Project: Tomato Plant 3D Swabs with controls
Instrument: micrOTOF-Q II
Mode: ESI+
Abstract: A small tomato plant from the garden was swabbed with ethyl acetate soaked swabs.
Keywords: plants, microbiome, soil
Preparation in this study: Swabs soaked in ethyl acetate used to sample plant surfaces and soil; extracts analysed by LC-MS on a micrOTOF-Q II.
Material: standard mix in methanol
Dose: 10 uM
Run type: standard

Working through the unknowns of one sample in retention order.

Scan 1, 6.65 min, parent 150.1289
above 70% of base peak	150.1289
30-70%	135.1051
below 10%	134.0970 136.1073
Ion formula probably C10H16N+. Estimated probability 0.90.
Assigned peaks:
  m/z 150.1289 precursor
  m/z 134.0970 C9H12N+ (loss of CH4)

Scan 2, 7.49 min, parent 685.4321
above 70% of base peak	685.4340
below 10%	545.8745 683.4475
Ion formula C42H63NaO4P+; adduct and structure open. Another ion of the same compound would help confirm this.

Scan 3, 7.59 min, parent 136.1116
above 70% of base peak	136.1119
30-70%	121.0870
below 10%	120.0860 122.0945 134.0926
Ion formula C9H14N+; adduct and structure open.

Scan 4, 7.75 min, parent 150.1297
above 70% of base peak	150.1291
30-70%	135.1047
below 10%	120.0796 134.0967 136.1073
Ion formula probably C10H16N+. Estimated probability 0.90.
Assigned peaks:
  m/z 150.1291 precursor
  m/z 134.0967 C9H12N+ (loss of CH4)
  m/z 120.0796 C8H10N+ (loss of C2H6)

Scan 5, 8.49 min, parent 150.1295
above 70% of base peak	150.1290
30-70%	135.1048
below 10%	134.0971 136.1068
Ion formula probably C10H16N+. Estimated probability 0.90.
Assigned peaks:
  m/z 150.1290 precursor
  m/z 134.0971 C9H12N+ (loss of CH4)

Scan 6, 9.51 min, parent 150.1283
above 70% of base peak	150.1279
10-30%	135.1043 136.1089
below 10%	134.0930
Ion formula probably C10H16N+. This scan alone may not settle the call. Estimated probability 0.80.
